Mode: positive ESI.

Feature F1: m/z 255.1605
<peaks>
[57.0711, 22] [C4H9+ (loss of C10H14O4)]
[67.0554, 9] [C5H7+ (loss of C9H16O4)]
[69.0710, 13] [C5H9+ (loss of C9H14O4)]
[81.0710, 19] [C6H9+ (loss of C8H14O4)]
[83.0503, 10] [C5H7O+ (loss of C9H16O3)]
[83.0866, 10] [C6H11+ (loss of C8H12O4)]
[93.0709, 14] [C7H9+ (loss of C7H14O4)]
[95.0865, 30] [C7H11+ (loss of C7H12O4)]
[97.0658, 11] [C6H9O+ (loss of C8H14O3)]
[107.0865, 18] [C8H11+ (loss of C6H12O4)]
[109.0657, 10] [C7H9O+ (loss of C7H14O3)]
[109.1021, 31] [C8H13+ (loss of C6H10O4)]
[111.0450, 22] [C6H7O2+ (loss of C8H16O2)]
[111.0814, 13] [C7H11O+ (loss of C7H12O3)]
[119.0864, 11] [C9H11+ (loss of C5H12O4)]
[121.1019, 16]
[123.0812, 14]
[125.0606, 9] [C7H9O2+ (loss of C7H14O2)]
[125.0970, 10] [C8H13O+ (loss of C6H10O3)]
[135.0812, 15]
[135.1175, 11] [C10H15+ (loss of C4H8O4)]
[137.0967, 19] [C9H13O+ (loss of C5H10O3)]
[139.0760, 19] [C8H11O2+ (loss of C6H12O2)]
[149.1333, 19] [C11H17+ (loss of C3H6O4)]
[151.1488, 14] [C11H19+ (loss of C3H4O4)]
[153.0916, 11] [C9H13O2+ (loss of C5H10O2)]
[167.1438, 28] [C11H19O+ (loss of C3H4O3)]
[177.1281, 9] [C12H17O+ (loss of C2H6O3)]
[191.1444, 10] [C13H19O+ (loss of CH2O2 + H2O)]
[195.1025, 11] [C11H15O3+ (loss of C3H8O)]
[195.1389, 100] [C12H19O2+ (loss of C2H4O2)]
[198.0817, 47]
[219.1391, 10] [C14H19O2+ (loss of 2 H2O)]
[237.1488, 15] [C14H21O3+ (loss of H2O)]
[241.1443, 11] [C13H21O4+ (loss of CH2)]
[255.1601, 10] [C14H23O4+ precursor]
</peaks>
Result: C14H23O4+; most likely C14H22O4 as [M+H]+. No structure assigned. Elutes at 536 s.

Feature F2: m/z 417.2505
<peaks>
[55.0556, 5]
[57.0347, 12] [C3H5O+]
[59.0504, 100] [C3H7O+]
[69.0349, 4] [C4H5O+]
[69.0710, 7] [C5H9+]
[81.0348, 12] [C5H5O+]
[81.0710, 8] [C6H9+]
[83.0503, 11] [C5H7O+]
[83.0870, 4] [C6H11+]
[87.0452, 10] [C4H7O2+]
[93.0708, 8] [C7H9+]
[95.0865, 8] [C7H11+]
[97.0294, 7] [C5H5O2+]
[97.0658, 8] [C6H9O+]
[99.0453, 4] [C5H7O2+]
[107.0869, 5] [C8H11+]
[109.0294, 24] [C6H5O2+]
[109.0658, 8] [C7H9O+]
[109.1025, 6] [C8H13+]
[111.0451, 13] [C6H7O2+]
[115.0761, 11] [C6H11O2+]
[117.0919, 9] [C6H13O2+]
[119.0868, 6] [C9H11+]
[121.1023, 6]
[123.0813, 8]
[125.0241, 19] [C6H5O3+]
[127.0397, 7] [C6H7O3+]
[133.1023, 5]
[135.0819, 4]
[135.1179, 4] [C10H15+]
[139.0761, 7] [C8H11O2+]
[144.0669, 6]
[149.0608, 7] [C9H9O2+]
[167.0712, 15] [C9H11O3+]
[185.0828, 10] [C9H13O4+]
[417.2496, 37] [C21H37O8+ precursor]
</peaks>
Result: Tentative composition C21H37O8+. Elutes at 539 s.

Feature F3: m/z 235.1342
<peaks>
[67.0555, 30] [C5H7+ (loss of C9H12O3)]
[79.0553, 14] [C6H7+ (loss of C8H12O3)]
[81.0710, 41] [C6H9+ (loss of C8H10O3)]
[91.0552, 16] [C7H7+ (loss of C7H12O3)]
[93.0709, 29] [C7H9+ (loss of C7H10O3)]
[95.0866, 45] [C7H11+ (loss of C7H8O3)]
[97.0659, 18] [C6H9O+ (loss of C8H10O2)]
[105.0709, 23] [C8H9+ (loss of C6H10O3)]
[107.0865, 26] [C8H11+ (loss of C6H8O3)]
[109.0658, 18] [C7H9O+ (loss of C7H10O2)]
[109.1021, 22] [C8H13+ (loss of C6H6O3)]
[119.0864, 40] [C9H11+ (loss of C5H8O3)]
[121.1021, 30]
[123.0813, 28]
[133.1019, 37]
[135.1176, 19] [C10H15+ (loss of C4H4O3)]
[137.0968, 15] [C9H13O+ (loss of C5H6O2)]
[147.0812, 15] [C10H11O+ (loss of C4H8O2)]
[147.1176, 33] [C11H15+ (loss of C3H4O3)]
[151.0761, 33] [C9H11O2+ (loss of C5H8O)]
[157.1021, 15] [C12H13+ (loss of C2H6O3)]
[161.0969, 21] [C11H13O+ (loss of C3H6O2)]
[161.1332, 25] [C12H17+ (loss of C2H2O3)]
[171.1178, 15] [C13H15+ (loss of CH2O2 + H2O)]
[175.0764, 18] [C11H11O2+ (loss of C3H8O)]
[175.1125, 42] [C12H15O+ (loss of C2H4O2)]
[175.1488, 19]
[189.0924, 15] [C12H13O2+ (loss of C2H6O)]
[189.1284, 42] [C13H17O+ (loss of CH2O2)]
[189.1644, 14]
[193.1231, 15] [C12H17O2+ (loss of C2H2O)]
[207.1388, 19] [C13H19O2+ (loss of CO)]
[217.1235, 37] [C14H17O2+ (loss of H2O)]
[217.1963, 25]
[218.1912, 67]
[235.1329, 100] [C14H19O3+ precursor]
</peaks>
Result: Composition C14H19O3+; not identified further. Elutes at 539 s.

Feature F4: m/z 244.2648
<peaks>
[55.0554, 2] [C4H7+ (loss of C11H27NO)]
[57.0711, 13] [C4H9+ (loss of C11H25NO)]
[62.0613, 18] [C2H8NO+ (loss of C13H26)]
[69.0711, 2] [C5H9+ (loss of C10H25NO)]
[71.0867, 10] [C5H11+ (loss of C10H23NO)]
[81.0710, 2] [C6H9+ (loss of C9H25NO)]
[83.0867, 3] [C6H11+ (loss of C9H23NO)]
[85.1023, 6] [C6H13+ (loss of C9H21NO)]
[93.0710, 2]
[95.0864, 3] [C7H11+ (loss of C8H23NO)]
[97.1020, 2] [C7H13+ (loss of C8H21NO)]
[105.0707, 1]
[107.0865, 4]
[111.0813, 1]
[125.0970, 5]
[133.1020, 1]
[135.0810, 3]
[139.0762, 1]
[143.0862, 1]
[145.1013, 2]
[149.1332, 1]
[153.0918, 8]
[157.1016, 2]
[159.1174, 2]
[171.1175, 3]
[181.0867, 3]
[185.0970, 2]
[185.1331, 2]
[189.1128, 2]
[199.1491, 2]
[203.1078, 1]
[212.1658, 3]
[226.2536, 2] [C15H32N+ (loss of H2O)]
[227.1076, 2]
[227.1437, 1]
[244.2647, 100] [C15H34NO+ precursor]
</peaks>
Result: [M+H]+ of C15H33NO; a weak lead is 2-(tridecan-2-ylamino)ethanol, CCCCCCCCCCCC(C)NCCO or something close to it. Class: Organonitrogen compounds. Elutes at 540 s.
Ranked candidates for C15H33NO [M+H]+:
- 2-(tridecan-2-ylamino)ethanol, CCCCCCCCCCCC(C)NCCO (0.22)
- 1-(tridecan-2-ylamino)ethanol, CCCCCCCCCCCC(C)NC(C)O (0.10)
- not listed (0.68)

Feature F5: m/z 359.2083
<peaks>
[55.0555, 3]
[57.0347, 11] [C3H5O+]
[59.0504, 100] [C3H7O+]
[69.0711, 4]
[75.0453, 6] [C3H7O2+]
[81.0347, 20] [C5H5O+]
[81.0710, 7] [C6H9+]
[83.0503, 16] [C5H7O+]
[87.0451, 15] [C4H7O2+]
[93.0712, 4]
[95.0503, 4]
[95.0865, 5] [C7H11+]
[97.0296, 7] [C5H5O2+]
[97.0658, 7] [C6H9O+]
[99.0453, 8] [C5H7O2+]
[107.0868, 4]
[109.0294, 37] [C6H5O2+]
[109.0662, 4] [C7H9O+]
[110.0374, 7]
[111.0451, 21] [C6H7O2+]
[111.0814, 4]
[115.0762, 9] [C6H11O2+]
[117.0918, 6] [C6H13O2+]
[119.0868, 4]
[121.0661, 4]
[121.1020, 3]
[125.0241, 23] [C6H5O3+]
[127.0397, 14] [C6H7O3+]
[137.0607, 5] [C8H9O2+]
[139.0760, 10] [C8H11O2+]
[149.0608, 7] [C9H9O2+]
[167.0712, 16] [C9H11O3+ (loss of C9H20O4)]
[185.0815, 10] [C9H13O4+ (loss of C9H18O3)]
[225.1119, 5]
[243.1233, 8] [C12H19O5+ (loss of C6H12O2)]
[359.2098, 47] [C18H31O7+ precursor]
</peaks>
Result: C18H31O7+; most likely C18H30O7 as [M+H]+. No structure assigned. Elutes at 541 s.

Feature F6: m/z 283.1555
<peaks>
[59.0504, 37] [C3H7O+]
[69.0710, 44] [C5H9+]
[81.0710, 55] [C6H9+]
[83.0866, 30] [C6H11+]
[93.0709, 47] [C7H9+ (loss of C8H14O5)]
[95.0502, 45] [C6H7O+ (loss of C9H16O4)]
[95.0865, 56] [C7H11+ (loss of C8H12O5)]
[97.0658, 34] [C6H9O+ (loss of C9H14O4)]
[107.0865, 50] [C8H11+ (loss of C7H12O5)]
[109.0294, 56] [C6H5O2+ (loss of C9H18O3)]
[109.0657, 38] [C7H9O+ (loss of C8H14O4)]
[109.1021, 43] [C8H13+ (loss of C7H10O5)]
[111.0448, 32] [C6H7O2+ (loss of C9H16O3)]
[113.0607, 27] [C6H9O2+ (loss of C9H14O3)]
[119.0865, 31] [C9H11+ (loss of C6H12O5)]
[121.0655, 29] [C8H9O+ (loss of C7H14O4)]
[121.1020, 42]
[123.0813, 54]
[133.1019, 29]
[135.0812, 46]
[135.1176, 27] [C10H15+ (loss of C5H8O5)]
[137.0968, 30] [C9H13O+ (loss of C6H10O4)]
[139.0759, 31] [C8H11O2+ (loss of C7H12O3)]
[145.1021, 32] [C11H13+ (loss of C4H10O5)]
[149.0971, 44] [C10H13O+ (loss of C5H10O4)]
[163.1127, 35] [C11H15O+ (loss of C4H8O4)]
[167.0714, 70] [C9H11O3+ (loss of C6H12O2)]
[173.0972, 29] [C12H13O+ (loss of C3H10O4)]
[177.0919, 100] [C11H13O2+ (loss of C4H10O3)]
[191.1077, 76] [C12H15O2+ (loss of C3H8O3)]
[205.1231, 43] [C13H17O2+ (loss of C2H6O3)]
[207.1024, 30] [C12H15O3+ (loss of C3H8O2)]
[209.1184, 61] [C12H17O3+ (loss of C3H6O2)]
[219.1026, 45] [C13H15O3+ (loss of C2H8O2)]
[223.1340, 28] [C13H19O3+ (loss of C2H4O2)]
[251.1289, 75] [C14H19O4+ (loss of CH4O)]
</peaks>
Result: C15H23O5+; most likely C15H22O5 as [M+H]+. No structure assigned. Elutes at 542 s.

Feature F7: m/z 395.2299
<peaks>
[55.0555, 10] [C4H7+]
[57.0347, 15] [C3H5O+]
[59.0504, 81] [C3H7O+]
[69.0347, 15] [C4H5O+]
[69.0710, 7] [C5H9+]
[81.0346, 43] [C5H5O+]
[81.0711, 7] [C6H9+]
[83.0503, 20] [C5H7O+]
[85.0295, 25] [C4H5O2+]
[87.0452, 21] [C4H7O2+]
[93.0710, 7] [C7H9+]
[95.0502, 7] [C6H7O+]
[95.0866, 7] [C7H11+]
[97.0295, 12] [C5H5O2+]
[97.0661, 6] [C6H9O+]
[99.0451, 11] [C5H7O2+]
[101.0607, 100] [C5H9O2+]
[107.0867, 6] [C8H11+]
[109.0293, 13] [C6H5O2+]
[109.0657, 8] [C7H9O+]
[109.1022, 7] [C8H13+]
[111.0450, 10] [C6H7O2+]
[113.0607, 46] [C6H9O2+]
[117.0920, 11] [C6H13O2+]
[121.1019, 7]
[123.0815, 9]
[125.0971, 7] [C8H13O+]
[127.0398, 15] [C6H7O3+]
[139.0761, 24] [C8H11O2+]
[143.0710, 65] [C7H11O3+]
[159.1026, 16] [C8H15O3+]
[167.0711, 62] [C9H11O3+]
[177.1131, 10] [C8H17O4+]
[185.0820, 27] [C9H13O4+]
[225.1112, 8]
[301.1651, 7] [C15H25O6+ (loss of C3H10O3)]
</peaks>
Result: Tentative composition C18H35O9+. Elutes at 544 s.

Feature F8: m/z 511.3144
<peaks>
[55.0554, 12] [C4H7+]
[57.0347, 15] [C3H5O+]
[59.0504, 100] [C3H7O+]
[67.0554, 10] [C5H7+]
[69.0346, 11] [C4H5O+]
[69.0710, 11] [C5H9+]
[81.0347, 38] [C5H5O+]
[81.0710, 14] [C6H9+]
[83.0503, 15] [C5H7O+]
[85.0296, 12] [C4H5O2+]
[87.0452, 19] [C4H7O2+]
[93.0709, 12] [C7H9+]
[95.0865, 13] [C7H11+]
[97.0295, 8] [C5H5O2+]
[97.0659, 9] [C6H9O+]
[97.1021, 9] [C7H13+]
[99.0451, 9] [C5H7O2+]
[101.0607, 52] [C5H9O2+]
[107.0866, 11] [C8H11+]
[109.0294, 30] [C6H5O2+]
[109.1021, 12] [C8H13+]
[111.0450, 13] [C6H7O2+]
[113.0607, 20] [C6H9O2+]
[115.0763, 21] [C6H11O2+]
[117.0920, 20] [C6H13O2+]
[121.0656, 8] [C8H9O+]
[121.1020, 10]
[123.0814, 9]
[125.0968, 13] [C8H13O+]
[127.0399, 12] [C6H7O3+]
[139.0762, 23] [C8H11O2+]
[143.0710, 22] [C7H11O3+]
[167.0712, 53] [C9H11O3+]
[185.0818, 15] [C9H13O4+]
[225.1127, 12] [C12H17O4+]
[417.2500, 20] [C21H37O8+ (loss of C3H10O3)]
</peaks>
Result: Tentative composition C24H47O11+. Elutes at 544 s.

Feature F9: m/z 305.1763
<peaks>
[56.0507, 18]
[57.0711, 19] [C4H9+]
[74.0612, 21]
[81.0709, 23] [C6H9+]
[88.0770, 17]
[93.0711, 24] [C7H9+]
[95.0866, 27] [C7H11+]
[105.0708, 19] [C8H9+]
[107.0866, 27] [C8H11+ (loss of C10H14O4)]
[109.0657, 22] [C7H9O+ (loss of C11H16O3)]
[109.1022, 21] [C8H13+ (loss of C10H12O4)]
[119.0863, 23] [C9H11+ (loss of C9H14O4)]
[121.0658, 19] [C8H9O+ (loss of C10H16O3)]
[121.1022, 22]
[122.0821, 31]
[123.0810, 20]
[133.1017, 16]
[135.0813, 22]
[147.0813, 17] [C10H11O+ (loss of C8H14O3)]
[149.0970, 21] [C10H13O+ (loss of C8H12O3)]
[157.1016, 18] [C12H13+ (loss of C6H12O4)]
[159.1177, 17] [C12H15+ (loss of C6H10O4)]
[161.0972, 20] [C11H13O+ (loss of C7H12O3)]
[171.1177, 18] [C13H15+ (loss of C5H10O4)]
[173.0970, 27] [C12H13O+ (loss of C6H12O3)]
[175.1126, 18] [C12H15O+ (loss of C6H10O3)]
[185.1332, 16] [C14H17+ (loss of C4H8O4)]
[203.1079, 18] [C13H15O2+ (loss of C5H10O2)]
[231.1386, 17] [C15H19O2+ (loss of C3H6O2)]
[245.1178, 25] [C15H17O3+ (loss of C3H8O)]
[245.1549, 31] [C16H21O2+ (loss of C2H4O2)]
[256.2647, 50]
[257.2681, 19]
[259.1701, 28] [C17H23O2+ (loss of CH2O2)]
[287.1662, 43] [C18H23O3+ (loss of H2O)]
[305.1771, 100] [C18H25O4+ precursor]
</peaks>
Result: Composition C18H25O4+; not identified further. Elutes at 545 s.

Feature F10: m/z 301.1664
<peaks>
[57.0347, 7] [C3H5O+]
[59.0504, 77] [C3H7O+]
[69.0711, 7] [C5H9+]
[81.0346, 33] [C5H5O+]
[81.0711, 6] [C6H9+]
[83.0503, 16] [C5H7O+]
[85.0295, 6] [C4H5O2+]
[87.0452, 19] [C4H7O2+]
[93.0710, 6] [C7H9+]
[95.0501, 6] [C6H7O+]
[95.0865, 8] [C7H11+]
[97.0296, 7] [C5H5O2+]
[97.0658, 9] [C6H9O+]
[99.0452, 10] [C5H7O2+]
[101.0605, 6] [C5H9O2+]
[102.0561, 6]
[109.0294, 27] [C6H5O2+ (loss of C9H20O4)]
[111.0450, 20] [C6H7O2+ (loss of C9H18O4)]
[113.0608, 5] [C6H9O2+ (loss of C9H16O4)]
[115.0763, 5] [C6H11O2+ (loss of C9H14O4)]
[121.1021, 6]
[125.0243, 9] [C6H5O3+ (loss of C9H20O3)]
[127.0399, 11] [C6H7O3+ (loss of C9H18O3)]
[139.0761, 24] [C8H11O2+ (loss of C7H14O4)]
[149.0603, 6] [C9H9O2+ (loss of C6H16O4)]
[167.0713, 18] [C9H11O3+ (loss of C6H14O3)]
[177.0917, 7]
[185.0819, 100] [C9H13O4+ (loss of C6H12O2)]
[186.0852, 5]
[191.1077, 6] [C12H15O2+ (loss of C3H10O4)]
[225.1120, 9]
[241.1226, 5]
[251.1289, 6] [C14H19O4+ (loss of CH6O2)]
[253.1440, 6] [C14H21O4+ (loss of CH4O2)]
[283.1702, 6]
[301.1666, 51] [C15H25O6+ precursor]
</peaks>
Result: C15H25O6+; most likely C15H24O6 as [M+H]+. No structure assigned. Elutes at 546 s.
Ranked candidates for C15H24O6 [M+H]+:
- CC1(C)OC2C3OC(C)(C)OC3C3OC(C)(C)OC3C2O1 (0.14)
- C=CCOCC1OC2OC(C)(C)OC2C2OC(C)(C)OC12 (0.04)
- not listed (0.82)

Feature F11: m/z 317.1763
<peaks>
[57.0711, 10] [C4H9+]
[71.0868, 9] [C5H11+]
[81.0711, 8] [C6H9+]
[83.0867, 6] [C6H11+]
[85.1021, 5] [C6H13+]
[88.0768, 9]
[93.0708, 7] [C7H9+]
[95.0867, 7] [C7H11+]
[97.0659, 6] [C6H9O+]
[100.1132, 13]
[106.0872, 22]
[107.0859, 7] [C8H11+]
[109.0656, 7] [C7H9O+]
[109.1022, 7] [C8H13+]
[111.0449, 7] [C6H7O2+]
[119.0862, 8] [C9H11+ (loss of C10H14O4)]
[121.1020, 6]
[133.1017, 7]
[145.1019, 6] [C11H13+ (loss of C8H12O4)]
[157.1014, 6] [C12H13+ (loss of C7H12O4)]
[161.0971, 6] [C11H13O+ (loss of C8H12O3)]
[171.1173, 6] [C13H15+ (loss of C6H10O4)]
[173.0969, 8] [C12H13O+ (loss of C7H12O3)]
[177.0920, 8] [C11H13O2+ (loss of C8H12O2)]
[191.1072, 8] [C12H15O2+ (loss of C7H10O2)]
[197.1348, 6] [C15H17+ (loss of C4H8O4)]
[219.1754, 100] [C15H23O+ (loss of C4H2O3)]
[243.1383, 6] [C16H19O2+ (loss of C3H6O2)]
[249.1492, 9] [C15H21O3+ (loss of C4H4O)]
[251.1291, 15] [C14H19O4+ (loss of C5H6)]
[257.1286, 21]
[257.1553, 10] [C17H21O2+ (loss of C2H4O2)]
[271.1704, 10] [C18H23O2+ (loss of CH2O2)]
[299.1657, 11] [C19H23O3+ (loss of H2O)]
[299.2014, 5]
[317.1765, 26] [C19H25O4+ precursor]
</peaks>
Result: C19H25O4+; most likely C19H24O4 as [M+H]+. No structure assigned. Elutes at 547 s.

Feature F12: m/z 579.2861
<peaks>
[55.0191, 18] [C3H3O+]
[55.0553, 15] [C4H7+]
[57.0711, 19] [C4H9+]
[67.0555, 36] [C5H7+]
[69.0346, 19] [C4H5O+]
[69.0711, 40] [C5H9+]
[73.0296, 20] [C3H5O2+]
[79.0554, 17] [C6H7+]
[81.0710, 59] [C6H9+]
[83.0503, 16] [C5H7O+]
[83.0867, 30] [C6H11+]
[85.0296, 17] [C4H5O2+]
[93.0710, 32] [C7H9+]
[95.0866, 58] [C7H11+]
[97.0659, 16] [C6H9O+]
[99.0451, 17] [C5H7O2+]
[107.0867, 28] [C8H11+]
[109.0294, 28] [C6H5O2+]
[109.1021, 35] [C8H13+]
[111.0451, 33] [C6H7O2+]
[121.1021, 41]
[123.1175, 19] [C9H15+]
[127.0397, 20] [C6H7O3+]
[133.1018, 15]
[135.1176, 40] [C10H15+]
[141.1282, 15] [C9H17O+]
[153.1282, 48] [C10H17O+]
[169.1594, 20] [C11H21O+]
[183.1390, 54] [C11H19O2+]
[233.2280, 18] [C17H29+]
[243.2123, 17] [C18H27+]
[251.2381, 35] [C17H31O+]
[261.2231, 28] [C18H29O+]
[279.2334, 100] [C18H31O2+]
[353.2708, 42] [C21H37O4+]
[579.2861, 58] [C25H48NaO11S+ precursor]
</peaks>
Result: A weak lead: SQMG 16:0, C25H48O11S, [M+Na]+. Another ion of the same compound would help confirm this. Elutes at 547 s.

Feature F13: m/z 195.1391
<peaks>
[57.0347, 23] [C3H5O+ (loss of C9H14O)]
[57.0711, 15] [C4H9+ (loss of C8H10O2)]
[69.0710, 15] [C5H9+ (loss of C7H10O2)]
[71.0503, 26] [C4H7O+ (loss of C8H12O)]
[72.9383, 18]
[79.0554, 18] [C6H7+ (loss of C6H12O2)]
[81.0710, 21] [C6H9+ (loss of C6H10O2)]
[83.0867, 13] [C6H11+ (loss of C6H8O2)]
[90.9488, 21]
[93.0710, 38] [C7H9+ (loss of C5H10O2)]
[95.0502, 14] [C6H7O+ (loss of C6H12O)]
[95.0866, 26] [C7H11+ (loss of C5H8O2)]
[105.0708, 18] [C8H9+ (loss of C4H10O2)]
[107.0865, 47] [C8H11+ (loss of C4H8O2)]
[109.0657, 32] [C7H9O+ (loss of C5H10O)]
[109.1021, 21] [C8H13+ (loss of C4H6O2)]
[111.0814, 25] [C7H11O+ (loss of C5H8O)]
[113.9646, 100]
[114.0559, 19]
[119.0864, 22] [C9H11+ (loss of C3H8O2)]
[121.0657, 15] [C8H9O+ (loss of C4H10O)]
[121.1021, 64]
[123.0813, 33]
[131.9750, 81]
[135.0812, 42]
[135.1176, 45] [C10H15+ (loss of C2H4O2)]
[137.0968, 49] [C9H13O+ (loss of C3H6O)]
[149.0970, 22] [C10H13O+ (loss of C2H6O)]
[149.1333, 19] [C11H17+ (loss of CH2O2)]
[153.0918, 44] [C9H13O2+ (loss of C3H6)]
[154.9909, 14]
[159.1177, 19] [C12H15+ (loss of 2 H2O)]
[167.0865, 20]
[177.0920, 16]
[177.1284, 41] [C12H17O+ (loss of H2O)]
[195.1391, 68] [C12H19O2+ precursor]
</peaks>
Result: C12H19O2+; most likely C12H18O2 as [M+H]+. No structure assigned. Elutes at 548 s.

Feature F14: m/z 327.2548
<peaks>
[55.0190, 16] [C3H3O+]
[55.0554, 17] [C4H7+]
[57.0347, 21] [C3H5O+]
[57.0711, 26] [C4H9+]
[67.0554, 29] [C5H7+]
[69.0710, 37] [C5H9+]
[71.0503, 18] [C4H7O+]
[81.0710, 52] [C6H9+]
[83.0866, 28] [C6H11+]
[85.0659, 14] [C5H9O+]
[93.0709, 20] [C7H9+]
[95.0866, 63] [C7H11+]
[97.0658, 19] [C6H9O+]
[97.1021, 22] [C7H13+]
[105.0708, 13] [C8H9+]
[107.0865, 24] [C8H11+]
[109.0657, 17] [C7H9O+]
[109.1021, 43] [C8H13+]
[111.0813, 12] [C7H11O+]
[113.0607, 13] [C6H9O2+]
[119.0866, 21] [C9H11+]
[121.1021, 22]
[123.0812, 21]
[123.1177, 17] [C9H15+]
[125.0973, 13] [C8H13O+]
[128.1441, 13]
[129.0554, 100] [C6H9O3+ (loss of C13H26O)]
[133.1019, 17]
[135.1177, 15] [C10H15+ (loss of C9H20O4)]
[145.1021, 12] [C11H13+ (loss of C8H22O4)]
[147.1176, 14] [C11H15+ (loss of C8H20O4)]
[149.0968, 12] [C10H13O+ (loss of C9H22O3)]
[158.1183, 16]
[172.1344, 16]
[225.2222, 46] [C15H29O+ (loss of C4H6O3)]
[327.2543, 59] [C19H35O4+ precursor]
</peaks>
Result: A weak lead: MG 16:2, C19H34O4, [M+H]+. Elutes at 549 s.

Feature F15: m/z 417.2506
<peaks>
[57.0347, 11] [C3H5O+]
[59.0504, 100] [C3H7O+]
[69.0710, 9] [C5H9+]
[81.0345, 11] [C5H5O+]
[81.0709, 14] [C6H9+]
[83.0503, 13] [C5H7O+]
[87.0452, 11] [C4H7O2+]
[93.0708, 11] [C7H9+]
[95.0500, 8] [C6H7O+]
[95.0865, 13] [C7H11+]
[97.0293, 10] [C5H5O2+]
[97.0658, 13] [C6H9O+]
[99.0449, 9] [C5H7O2+]
[105.0706, 9] [C8H9+]
[107.0864, 12] [C8H11+]
[109.0294, 21] [C6H5O2+]
[109.0656, 12] [C7H9O+]
[109.1022, 11] [C8H13+]
[111.0450, 18] [C6H7O2+]
[115.0762, 12] [C6H11O2+]
[117.0918, 9] [C6H13O2+]
[119.0864, 12] [C9H11+]
[121.0657, 10] [C8H9O+]
[121.1019, 11]
[123.0813, 13]
[125.0241, 19] [C6H5O3+]
[127.0397, 8] [C6H7O3+]
[131.0861, 8] [C10H11+]
[133.1019, 8]
[139.0760, 11] [C8H11O2+]
[145.1018, 8] [C11H13+]
[149.0964, 8] [C10H13O+]
[159.1176, 8] [C12H15+]
[167.0716, 15] [C9H11O3+]
[185.0817, 8] [C9H13O4+]
[417.2486, 30] [C21H37O8+ precursor]
</peaks>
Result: Tentative composition C21H37O8+. Elutes at 550 s.

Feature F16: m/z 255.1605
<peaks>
[57.0711, 42] [C4H9+ (loss of C10H14O4)]
[67.0554, 19] [C5H7+ (loss of C9H16O4)]
[69.0710, 22] [C5H9+ (loss of C9H14O4)]
[81.0711, 30] [C6H9+ (loss of C8H14O4)]
[83.0503, 16] [C5H7O+ (loss of C9H16O3)]
[83.0867, 19] [C6H11+ (loss of C8H12O4)]
[93.0709, 24] [C7H9+ (loss of C7H14O4)]
[95.0866, 47] [C7H11+ (loss of C7H12O4)]
[97.0659, 23] [C6H9O+ (loss of C8H14O3)]
[107.0866, 39] [C8H11+ (loss of C6H12O4)]
[109.1021, 35] [C8H13+ (loss of C6H10O4)]
[111.0450, 19] [C6H7O2+ (loss of C8H16O2)]
[111.0816, 19] [C7H11O+ (loss of C7H12O3)]
[121.1020, 29]
[123.0813, 24]
[133.1021, 17]
[135.0813, 29]
[135.1176, 22] [C10H15+ (loss of C4H8O4)]
[137.0968, 26] [C9H13O+ (loss of C5H10O3)]
[139.0761, 18] [C8H11O2+ (loss of C6H12O2)]
[149.0969, 16] [C10H13O+ (loss of C4H10O3)]
[149.1334, 33] [C11H17+ (loss of C3H6O4)]
[153.0918, 23] [C9H13O2+ (loss of C5H10O2)]
[167.1440, 65] [C11H19O+ (loss of C3H4O3)]
[173.1334, 20] [C13H17+ (loss of CH6O4)]
[177.0920, 16] [C11H13O2+ (loss of C3H10O2)]
[181.0869, 23] [C10H13O3+ (loss of C4H10O)]
[191.1439, 25] [C13H19O+ (loss of CH2O2 + H2O)]
[195.1022, 17] [C11H15O3+ (loss of C3H8O)]
[195.1391, 65] [C12H19O2+ (loss of C2H4O2)]
[198.0817, 100]
[214.2538, 22]
[219.1390, 44] [C14H19O2+ (loss of 2 H2O)]
[228.1396, 23]
[237.1483, 23]
[255.1601, 26] [C14H23O4+ precursor]
</peaks>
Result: C14H23O4+; most likely C14H22O4 as [M+H]+. No structure assigned. Elutes at 550 s.

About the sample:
Source given for the study: environmental samples
Method: laboratory 12
Extract: PPL solid-phase extraction
Material: algae extract 45% in marine DOM
Dataset: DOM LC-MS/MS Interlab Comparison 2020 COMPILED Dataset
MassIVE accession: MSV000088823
